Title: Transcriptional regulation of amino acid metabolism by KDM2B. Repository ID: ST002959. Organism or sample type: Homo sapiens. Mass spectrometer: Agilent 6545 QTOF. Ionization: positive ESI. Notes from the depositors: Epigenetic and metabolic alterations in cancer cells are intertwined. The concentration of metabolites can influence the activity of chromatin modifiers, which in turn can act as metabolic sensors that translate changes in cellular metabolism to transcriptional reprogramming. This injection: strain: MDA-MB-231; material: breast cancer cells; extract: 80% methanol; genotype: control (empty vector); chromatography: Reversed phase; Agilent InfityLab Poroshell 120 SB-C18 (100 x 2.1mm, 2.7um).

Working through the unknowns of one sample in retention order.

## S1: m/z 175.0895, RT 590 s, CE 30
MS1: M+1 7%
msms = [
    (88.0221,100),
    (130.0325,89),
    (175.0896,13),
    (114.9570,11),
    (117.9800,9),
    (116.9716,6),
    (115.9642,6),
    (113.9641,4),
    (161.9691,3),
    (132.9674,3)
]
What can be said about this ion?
Likely formula C7H14N2OS ([M+H]+, ion C7H15N2OS+).
Peak assignments: 175.0896 C7H15N2OS+ precursor; 130.0325 C5H8NOS+; 88.0221 C3H6NS+
Candidates for C7H14N2OS [M+H]+, with the chance of each: N,N-dimethylmorpholine-4-carbothioamide, CN(C)C(=S)N1CCOCC1 (0.37); other (0.63)

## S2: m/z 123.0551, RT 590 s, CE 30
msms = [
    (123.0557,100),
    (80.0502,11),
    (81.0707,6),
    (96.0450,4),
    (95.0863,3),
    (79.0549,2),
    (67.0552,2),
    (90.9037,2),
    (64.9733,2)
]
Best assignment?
Likely Nicotinamide, NC(=O)c1cccnc1 (C6H6N2O, [M+H]+). Likely class: Pyridines and derivatives.
Peak assignments: 123.0557 C6H7N2O+ precursor; 96.0450 C5H6NO+; 80.0502 C5H6N+; 67.0552 C5H7+
Candidates for C6H6N2O [M+H]+, with the chance of each: Nicotinamide, NC(=O)c1cccnc1 (0.88); Isonicotinamide, NC(=O)c1ccncc1 (0.06); other (0.06)

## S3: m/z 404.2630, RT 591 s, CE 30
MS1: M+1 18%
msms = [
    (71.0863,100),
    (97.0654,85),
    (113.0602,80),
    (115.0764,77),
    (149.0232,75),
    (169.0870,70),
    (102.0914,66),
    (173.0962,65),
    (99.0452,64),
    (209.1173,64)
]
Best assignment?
Best ion formula, uncertain: C20H38NO7+.
Peak assignments: 209.1173 C12H17O3+; 173.0962 C12H13O+; 169.0870 C9H13O3+; 149.0232 C8H5O3+; 115.0764 C6H11O2+; 113.0602 C6H9O2+; 99.0452 C5H7O2+; 97.0654 C6H9O+; 71.0863 C5H11+

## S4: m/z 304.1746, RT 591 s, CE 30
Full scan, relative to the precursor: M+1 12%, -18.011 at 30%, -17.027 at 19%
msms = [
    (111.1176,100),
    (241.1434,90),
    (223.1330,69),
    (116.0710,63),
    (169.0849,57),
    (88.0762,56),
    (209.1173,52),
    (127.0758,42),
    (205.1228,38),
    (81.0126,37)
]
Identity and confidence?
Best ion formula, uncertain: C14H26NO6+.
Peak assignments: 241.1434 C13H21O4+; 223.1330 C13H19O3+; 209.1173 C12H17O3+; 205.1228 C13H17O2+; 127.0758 C7H11O2+; 116.0710 C5H10NO2+; 111.1176 C8H15+; 88.0762 C4H10NO+

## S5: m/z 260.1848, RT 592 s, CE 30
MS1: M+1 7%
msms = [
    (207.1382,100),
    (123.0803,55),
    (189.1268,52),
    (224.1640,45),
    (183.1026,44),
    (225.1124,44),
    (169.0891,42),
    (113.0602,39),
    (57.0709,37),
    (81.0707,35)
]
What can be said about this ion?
Best ion formula, uncertain: C13H26NO4+.
Peak assignments: 207.1382 C13H19O2+; 183.1026 C10H15O3+; 123.0803 C8H11O+; 113.0602 C6H9O2+; 81.0707 C6H9+; 57.0709 C4H9+

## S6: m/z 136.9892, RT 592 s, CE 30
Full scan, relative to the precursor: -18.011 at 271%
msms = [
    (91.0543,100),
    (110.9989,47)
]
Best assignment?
Likely iron adduct ion: FeC2H9O3+. A better scan would help confirm this.

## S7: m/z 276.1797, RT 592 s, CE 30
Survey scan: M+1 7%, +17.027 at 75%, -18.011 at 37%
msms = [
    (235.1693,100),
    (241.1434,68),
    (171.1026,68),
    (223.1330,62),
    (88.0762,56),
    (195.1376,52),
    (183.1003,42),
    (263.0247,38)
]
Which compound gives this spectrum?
Best ion formula, uncertain: C13H26NO5+.
Peak assignments: 241.1434 C13H21O4+; 223.1330 C13H19O3+; 171.1026 C9H15O3+; 88.0762 C4H10NO+

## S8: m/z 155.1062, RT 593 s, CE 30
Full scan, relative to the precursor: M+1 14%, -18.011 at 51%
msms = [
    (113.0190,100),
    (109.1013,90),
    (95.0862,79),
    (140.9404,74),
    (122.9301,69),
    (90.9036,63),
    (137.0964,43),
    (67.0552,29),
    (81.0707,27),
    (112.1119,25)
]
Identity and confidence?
Likely formula C9H14O2 ([M+H]+, ion C9H15O2+).
